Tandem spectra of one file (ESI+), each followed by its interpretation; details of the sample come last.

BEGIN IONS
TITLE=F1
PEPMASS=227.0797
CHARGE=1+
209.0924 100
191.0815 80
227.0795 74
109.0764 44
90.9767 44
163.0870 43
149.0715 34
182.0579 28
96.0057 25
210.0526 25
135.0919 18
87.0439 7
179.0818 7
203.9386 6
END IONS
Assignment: Ion formula C11H12N2NaO2+; adduct and structure open. Likely class: Indoles and derivatives. Retention 3.9 min.
Annotated peaks: 87.0439: C4H7O2+; 96.0057: C2H3NNaO2+; 109.0764: C6H9N2+; 135.0919: C8H11N2+; 149.0715: C8H9N2O+; 163.0870: C9H11N2O+; 179.0818: C9H11N2O2+; 182.0579: C10H9NNaO+; 191.0815: C10H11N2O2+; 210.0526: C11H9NNaO2+; 227.0795: C11H12N2NaO2+ (precursor)

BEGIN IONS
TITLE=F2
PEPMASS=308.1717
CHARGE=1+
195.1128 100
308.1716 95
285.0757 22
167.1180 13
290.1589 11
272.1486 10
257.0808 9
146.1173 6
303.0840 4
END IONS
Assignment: Tentative composition C13H26NO7+. This scan alone may not settle the call. Some main peaks are unassigned, so the spectrum may be mixed. Retention 4.0 min.

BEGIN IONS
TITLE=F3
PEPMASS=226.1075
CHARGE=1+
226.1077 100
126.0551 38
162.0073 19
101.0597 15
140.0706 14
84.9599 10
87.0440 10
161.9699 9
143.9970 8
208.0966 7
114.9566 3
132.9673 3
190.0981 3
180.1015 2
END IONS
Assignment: Ion C11H16NO4+, likely [M+H]+ of C11H15NO4; structure open. Retention 3.8 min.
Annotated peaks: 87.0440: C4H7O2+; 101.0597: C5H9O2+; 126.0551: C6H8NO2+; 140.0706: C7H10NO2+; 180.1015: C10H14NO2+; 208.0966: C11H14NO3+; 226.1077: C11H16NO4+ (precursor)

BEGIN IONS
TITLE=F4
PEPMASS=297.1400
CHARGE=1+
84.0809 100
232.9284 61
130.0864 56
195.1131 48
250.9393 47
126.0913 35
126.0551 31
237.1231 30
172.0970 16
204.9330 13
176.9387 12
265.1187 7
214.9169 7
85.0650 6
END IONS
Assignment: Small ions: 85.0650 C5H9O+, 84.0809 C5H10N+. Formula: undetermined. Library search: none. Retention 4.1 min.

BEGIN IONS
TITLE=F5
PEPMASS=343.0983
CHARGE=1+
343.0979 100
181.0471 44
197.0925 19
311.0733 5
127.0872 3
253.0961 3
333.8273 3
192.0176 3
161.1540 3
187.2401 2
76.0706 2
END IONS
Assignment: Mass differences fit CH4O to 311.0733. Small ions: 127.0872 C6H11N2O+. Formula: undetermined. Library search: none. Retention 4.0 min.

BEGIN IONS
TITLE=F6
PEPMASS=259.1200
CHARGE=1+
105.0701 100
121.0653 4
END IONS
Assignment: Small ions: 105.0701 C8H9+. Candidate ion formulas, none certain: C13H15N4O2+, score 0.31. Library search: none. Retention 4.1 min.

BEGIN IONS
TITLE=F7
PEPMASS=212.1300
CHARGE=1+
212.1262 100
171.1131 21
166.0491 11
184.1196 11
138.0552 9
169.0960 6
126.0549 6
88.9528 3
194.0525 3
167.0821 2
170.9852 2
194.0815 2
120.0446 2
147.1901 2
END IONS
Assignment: Small ions: 138.0552 C7H8NO2+. Formula: undetermined. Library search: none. Retention 3.9 min.

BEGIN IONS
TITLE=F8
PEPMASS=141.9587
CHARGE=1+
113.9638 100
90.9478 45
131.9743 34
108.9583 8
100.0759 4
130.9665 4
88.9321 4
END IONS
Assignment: Likely inorganic or metal-containing ion. Retention 3.9 min.

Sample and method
Organism or sample type: Fusarium culmorum
Acquired on: Q-Exactive
Preparation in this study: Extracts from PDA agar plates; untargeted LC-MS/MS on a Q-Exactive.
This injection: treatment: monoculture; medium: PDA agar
Dataset: Fusarium - Serratia Interaction
Tags: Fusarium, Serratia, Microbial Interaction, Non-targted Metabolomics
